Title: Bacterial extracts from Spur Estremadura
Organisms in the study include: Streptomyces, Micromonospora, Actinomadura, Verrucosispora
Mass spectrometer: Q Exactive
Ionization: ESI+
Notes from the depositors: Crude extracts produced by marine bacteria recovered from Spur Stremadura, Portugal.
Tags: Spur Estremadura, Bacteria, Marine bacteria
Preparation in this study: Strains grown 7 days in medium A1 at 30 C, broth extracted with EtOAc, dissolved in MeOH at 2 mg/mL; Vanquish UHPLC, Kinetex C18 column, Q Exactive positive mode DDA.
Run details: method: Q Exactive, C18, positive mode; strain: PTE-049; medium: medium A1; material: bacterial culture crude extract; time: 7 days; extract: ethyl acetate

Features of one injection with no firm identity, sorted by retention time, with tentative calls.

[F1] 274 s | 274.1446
274.1429(3590) (C16H20NO3+ precursor)
256.1326(3659) (C16H18NO2+ (H2O lost))
246.1126(949) (C14H16NO3+ (C2H4 lost))
239.1277(1105)
233.1135(3339)
221.1533(756)
221.1173(1037) (C13H17O3+ (C3H3N lost))
190.0861(4299) (C11H12NO2+ (C5H8O lost))
178.0862(6346) (C10H12NO2+ (C6H8O lost))
162.0549(4496) (C9H8NO2+)
160.0756(10000) (C10H10NO+)
137.0599(1072) (C8H9O2+)
136.0756(2102) (C8H10NO+)
132.0809(1033) (C9H10N+)
123.0807(2011) (C8H11O+)
111.0444(1299) (C6H7O2+)
97.0651(1493) (C6H9O+)
83.0497(795) (C5H7O+)
Call: C16H20NO3+; most likely C16H19NO3 as [M+H]+. No structure assigned.

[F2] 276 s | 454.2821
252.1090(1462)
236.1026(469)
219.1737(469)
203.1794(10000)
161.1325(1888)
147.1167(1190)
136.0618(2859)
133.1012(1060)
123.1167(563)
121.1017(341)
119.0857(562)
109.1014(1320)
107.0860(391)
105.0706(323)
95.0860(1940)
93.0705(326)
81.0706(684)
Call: Low-mass fragments fit 161.1325 C12H17+, 147.1167 C11H15+, 136.0618 C5H6N5+, 133.1012 C10H13+, 123.1167 C9H15+, 119.0857 C9H11+, 109.1014 C8H13+, 95.0860 C7H11+, 81.0706 C6H9+.

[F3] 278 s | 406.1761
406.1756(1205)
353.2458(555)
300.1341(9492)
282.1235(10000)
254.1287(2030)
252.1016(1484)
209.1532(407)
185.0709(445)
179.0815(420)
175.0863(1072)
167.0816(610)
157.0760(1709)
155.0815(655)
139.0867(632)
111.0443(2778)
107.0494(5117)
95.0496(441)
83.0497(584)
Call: Formula candidates: C23H24N3O4+, score 0.72. If right, neutral C23H23N3O4, [M+H]+. Under C23H24N3O4+: assigned ions: 300.1341 C16H18N3O3+, 282.1235 C16H16N3O2+, 254.1287 C15H16N3O+, 252.1016 C16H14NO2+, 185.0709 C11H9N2O+, 179.0815 C9H11N2O2+, 175.0863 C10H11N2O+, 167.0816 C8H11N2O2+, 157.0760 C10H9N2+, 155.0815 C7H11N2O2+, 139.0867 C7H11N2O+, 111.0443 C6H7O2+, 107.0494 C7H7O+, 95.0496 C6H7O+, 83.0497 C5H7O+.

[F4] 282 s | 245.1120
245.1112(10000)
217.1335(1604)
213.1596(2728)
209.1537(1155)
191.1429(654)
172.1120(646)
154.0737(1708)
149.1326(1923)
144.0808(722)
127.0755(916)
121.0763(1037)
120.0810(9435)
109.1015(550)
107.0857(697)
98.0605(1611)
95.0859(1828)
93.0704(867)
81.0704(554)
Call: Low-mass fragments fit 172.1120 C12H14N+, 144.0808 C10H10N+, 127.0755 C7H11O2+, 121.0763 C7H9N2+, 120.0810 C8H10N+, 107.0857 C8H11+, 98.0605 C5H8NO+, 93.0704 C7H9+, 81.0704 C6H9+.

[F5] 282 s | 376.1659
376.1650(4258) (C22H22N3O3+ precursor)
294.1234(4924) (C17H16N3O2+ (C5H6O lost))
282.1228(446) (C16H16N3O2+ (C6H6O lost))
266.1286(2000) (C16H16N3O+)
262.0861(346)
238.1338(367)
233.0923(792) (C12H13N2O3+)
224.1070(1891) (C15H14NO+)
223.0992(6772) (C15H13NO+•)
222.0914(2966) (C15H12NO+)
210.0914(3362) (C14H12NO+)
205.0973(523) (C11H13N2O2+)
197.0717(477) (C12H9N2O+)
194.0963(404) (C14H12N+)
180.0807(10000) (C13H10N+)
169.0759(1130) (C11H9N2+)
130.0650(1030) (C9H8N+)
95.0496(5850) (C6H7O+)
Call: Tentative composition C22H22N3O3+. Another ion of the same compound would help confirm this.

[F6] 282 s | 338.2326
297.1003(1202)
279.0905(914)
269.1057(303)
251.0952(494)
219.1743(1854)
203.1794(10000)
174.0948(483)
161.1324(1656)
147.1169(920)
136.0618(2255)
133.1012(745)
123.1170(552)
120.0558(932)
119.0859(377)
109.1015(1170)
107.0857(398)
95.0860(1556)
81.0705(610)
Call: Formula candidates: C19H32NO4+, score 0.62. Under C19H32NO4+: peaks explained: 219.1743 C15H23O+, 203.1794 C15H23+, 161.1324 C12H17+, 147.1169 C11H15+, 133.1012 C10H13+, 123.1170 C9H15+, 109.1015 C8H13+, 95.0860 C7H11+, 81.0705 C6H9+.

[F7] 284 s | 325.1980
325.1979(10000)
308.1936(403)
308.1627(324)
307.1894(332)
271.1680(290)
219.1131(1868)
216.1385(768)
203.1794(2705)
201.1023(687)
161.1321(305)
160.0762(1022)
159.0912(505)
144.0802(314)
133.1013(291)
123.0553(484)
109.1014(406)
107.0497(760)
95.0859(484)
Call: Composition C16H30NaO5+; not identified further. Another ion of the same compound would help confirm this.

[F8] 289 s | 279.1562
279.1569(2622) (C14H24NaO4+ precursor)
261.1473(1489) (C14H22NaO3+ (H2O lost))
243.0967(1484)
238.1481(760)
221.1171(6162)
219.1382(1791) (C14H19O2+ (H5NaO2 lost))
214.9227(1874)
213.9226(995)
203.1065(677)
194.0961(1266)
175.1118(628) (C12H15O+)
169.0835(10000) (C7H14NaO3+)
161.0961(2776) (C11H13O+)
149.0235(683)
135.0805(462) (C9H11O+)
126.0377(552)
111.0444(1981) (C6H7O2+)
80.9484(1316)
Call: Tentative composition C14H24NaO4+.

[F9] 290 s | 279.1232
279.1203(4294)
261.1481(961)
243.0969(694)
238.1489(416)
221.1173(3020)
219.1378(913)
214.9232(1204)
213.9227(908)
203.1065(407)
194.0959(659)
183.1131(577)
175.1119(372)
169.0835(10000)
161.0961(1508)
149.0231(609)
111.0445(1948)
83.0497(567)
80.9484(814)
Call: Tentative composition C15H19O5+.

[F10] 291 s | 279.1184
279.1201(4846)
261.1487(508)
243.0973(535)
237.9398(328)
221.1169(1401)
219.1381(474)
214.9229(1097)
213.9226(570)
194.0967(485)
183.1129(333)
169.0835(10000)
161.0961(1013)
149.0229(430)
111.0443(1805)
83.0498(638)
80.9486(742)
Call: Low-mass fragments fit 111.0443 C6H7O2+, 83.0498 C5H7O+.

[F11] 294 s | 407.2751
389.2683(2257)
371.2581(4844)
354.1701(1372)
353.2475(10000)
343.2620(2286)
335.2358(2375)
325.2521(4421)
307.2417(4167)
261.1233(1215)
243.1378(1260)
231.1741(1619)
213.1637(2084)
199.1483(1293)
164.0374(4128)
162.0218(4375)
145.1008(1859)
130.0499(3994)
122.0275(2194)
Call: Low-mass fragments fit 145.1008 C11H13+, 130.0499 C5H8NO3+.

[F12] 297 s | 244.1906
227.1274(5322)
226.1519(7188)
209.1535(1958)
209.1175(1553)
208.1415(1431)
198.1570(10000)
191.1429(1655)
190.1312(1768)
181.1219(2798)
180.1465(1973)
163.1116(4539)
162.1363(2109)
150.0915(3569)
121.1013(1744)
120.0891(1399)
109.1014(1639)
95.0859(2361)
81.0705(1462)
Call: C13H26NO3+; most likely C13H22O3 as [M+NH4]+. No structure assigned.

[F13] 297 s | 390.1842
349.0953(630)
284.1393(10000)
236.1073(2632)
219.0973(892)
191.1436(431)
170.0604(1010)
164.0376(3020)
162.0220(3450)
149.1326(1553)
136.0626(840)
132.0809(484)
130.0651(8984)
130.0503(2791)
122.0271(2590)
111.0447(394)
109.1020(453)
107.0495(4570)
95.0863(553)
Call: Formula candidates: C20H28N3O3S+, score 0.68. If right, neutral C20H27N3O3S, [M+H]+. Under C20H28N3O3S+: main product ions: 284.1393 C16H18N3O2+, 191.1436 C13H19O+, 164.0376 C5H10NO3S+, 162.0220 C5H8NO3S+, 149.1326 C11H17+, 132.0809 C9H10N+, 130.0651 C9H8N+, 130.0503 C5H8NO3+, 122.0271 C3H8NO2S+, 109.1020 C8H13+, 107.0495 C7H7O+, 95.0863 C7H11+.

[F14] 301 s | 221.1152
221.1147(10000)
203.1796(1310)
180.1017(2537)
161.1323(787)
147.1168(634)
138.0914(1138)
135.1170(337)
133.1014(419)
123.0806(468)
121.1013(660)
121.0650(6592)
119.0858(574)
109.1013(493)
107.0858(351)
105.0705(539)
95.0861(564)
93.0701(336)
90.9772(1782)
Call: Tentative composition C11H18NaO3+. This spectrum alone may not be enough to confirm it.

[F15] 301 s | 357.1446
316.1511(1134)
251.1024(7354) (C12H15N2O4+)
233.0920(5439) (C12H13N2O3+)
209.0923(674) (C10H13N2O3+)
192.0654(3894) (C10H10NO3+)
191.0808(575) (C10H11N2O2+)
174.0549(10000) (C10H8NO2+)
164.0706(365)
163.0865(1048) (C9H11N2O+)
158.0447(8066) (C6H8NO4+)
150.0549(709) (C8H8NO2+)
146.0600(9282) (C9H8NO+)
136.0755(391)
130.0499(2996) (C5H8NO3+)
120.0445(843) (C7H6NO+)
107.0494(6074) (C7H7O+)
94.0656(6182) (C6H8N+)
88.0398(4080) (C3H6NO2+)
Call: C19H21N2O5+; most likely C19H20N2O5 as [M+H]+. No structure assigned.

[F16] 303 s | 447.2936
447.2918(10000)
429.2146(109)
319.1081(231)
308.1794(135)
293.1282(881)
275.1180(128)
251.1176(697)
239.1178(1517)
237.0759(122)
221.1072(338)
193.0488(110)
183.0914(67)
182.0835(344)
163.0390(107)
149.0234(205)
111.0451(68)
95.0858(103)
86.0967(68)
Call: Composition C21H44NaO8+; not identified further. Another ion of the same compound would help confirm this.

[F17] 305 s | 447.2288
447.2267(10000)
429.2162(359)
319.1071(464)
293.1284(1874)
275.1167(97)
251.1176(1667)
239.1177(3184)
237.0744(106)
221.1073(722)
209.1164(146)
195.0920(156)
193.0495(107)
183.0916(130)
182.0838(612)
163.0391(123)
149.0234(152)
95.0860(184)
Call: Low-mass fragments fit 95.0860 C7H11+. Formula candidates: C27H31N2O4+, score 0.46.

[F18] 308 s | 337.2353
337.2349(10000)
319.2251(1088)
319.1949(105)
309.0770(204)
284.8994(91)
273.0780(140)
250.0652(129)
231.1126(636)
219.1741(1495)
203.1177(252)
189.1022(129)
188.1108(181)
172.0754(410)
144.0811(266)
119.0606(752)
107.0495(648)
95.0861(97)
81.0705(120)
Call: Losses from the precursor: H2O to 319.2251. Low-mass fragments fit 144.0811 C10H10N+, 119.0606 C7H7N2+, 107.0495 C7H7O+, 95.0861 C7H11+, 81.0705 C6H9+. Formula candidates: C16H29N6O2+, score 0.48.

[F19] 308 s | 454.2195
454.2178(10000) (C24H33NNaO6+ precursor)
419.2425(663)
401.2307(762) (C24H33O5+ (NNaO lost))
387.8321(310)
383.2200(809)
357.2036(392) (C20H30NaO4+ (C4H3NO2 lost))
337.2153(390)
313.2736(1912)
308.2042(470)
308.1752(578) (C19H25NaO2+•)
308.1455(569) (C14H23NNaO5+)
277.1404(2373) (C14H22NaO4+)
252.1072(385)
209.1534(400) (C13H21O2+)
200.0679(4080) (C10H11NNaO2+)
170.7873(330)
77.0448(516)
77.0411(372)
Call: Tentative composition C24H33NNaO6+.

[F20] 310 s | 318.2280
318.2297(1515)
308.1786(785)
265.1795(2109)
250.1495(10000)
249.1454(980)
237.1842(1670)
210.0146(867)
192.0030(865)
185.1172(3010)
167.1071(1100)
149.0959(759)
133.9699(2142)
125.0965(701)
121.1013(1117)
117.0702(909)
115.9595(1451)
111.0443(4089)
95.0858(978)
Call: Low-mass fragments fit 125.0965 C8H13O+, 117.0702 C9H9+, 111.0443 C6H7O2+, 95.0858 C7H11+.

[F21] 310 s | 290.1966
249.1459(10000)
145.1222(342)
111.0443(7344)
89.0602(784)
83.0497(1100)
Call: Low-mass fragments fit 89.0602 C4H9O2+, 83.0497 C5H7O+.

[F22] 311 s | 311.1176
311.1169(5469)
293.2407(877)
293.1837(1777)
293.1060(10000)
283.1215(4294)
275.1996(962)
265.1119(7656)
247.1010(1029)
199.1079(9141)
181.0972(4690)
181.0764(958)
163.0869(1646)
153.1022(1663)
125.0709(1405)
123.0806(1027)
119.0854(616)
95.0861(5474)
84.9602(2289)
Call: Losses from the precursor: CH2O2 to 265.1119, CH2O2 + H2O to 247.1010. Low-mass fragments fit 153.1022 C8H13N2O+, 125.0709 C6H9N2O+, 123.0806 C8H11O+, 119.0854 C9H11+, 95.0861 C7H11+. Formula candidates: C13H19N4O3S+, score 0.38.

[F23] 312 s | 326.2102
326.2095(478) (C21H28NO2+ precursor)
297.0419(626)
203.1794(10000) (C15H23+)
161.1324(1434) (C12H17+)
147.1168(969) (C11H15+)
133.1013(789) (C10H13+)
124.0396(1057) (C6H6NO2+)
123.1168(454) (C9H15+)
119.0857(508) (C9H11+)
109.1015(1200) (C8H13+)
107.0860(442) (C8H11+)
95.0860(1722) (C7H11+)
91.0548(428) (C7H7+)
81.0704(544) (C6H9+)
Call: C21H28NO2+; most likely C21H27NO2 as [M+H]+. No structure assigned.
Structure candidates for C21H27NO2 [M+H]+, most likely first: C=CC1(C)CCC(C(=C)COC(=O)c2cccnc2)CC1C(=C)C (0.06); C=CC1(C)CCC(C(=C)C)CC1C(=C)COC(=O)c1cccnc1 (0.05); C=CC1(C)CCC(C(=C)COC(=O)c2ccncc2)CC1C(=C)C (0.04); something else (0.85)

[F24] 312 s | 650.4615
407.2788(455) (C24H39O5+)
389.2691(494) (C24H37O4+)
371.2578(887) (C24H35O3+)
353.2476(906) (C24H33O2+)
209.1536(10000) (C13H21O2+)
191.1430(2957) (C13H19O+)
173.1326(479) (C13H17+)
163.1480(1863) (C12H19+)
153.0909(364)
149.1325(1359) (C11H17+)
125.0596(353)
123.1169(449) (C9H15+)
107.0858(428) (C8H11+)
93.0703(337)
Call: Tentative composition C37H64NO8+.

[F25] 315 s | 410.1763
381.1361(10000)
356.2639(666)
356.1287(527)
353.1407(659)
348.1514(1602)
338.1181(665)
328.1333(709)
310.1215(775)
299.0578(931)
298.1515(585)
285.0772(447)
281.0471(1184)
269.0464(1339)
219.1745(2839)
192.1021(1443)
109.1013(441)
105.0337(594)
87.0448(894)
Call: Low-mass fragments fit 87.0448 C4H7O2+. Formula candidates: C27H24NO3+, score 0.22.
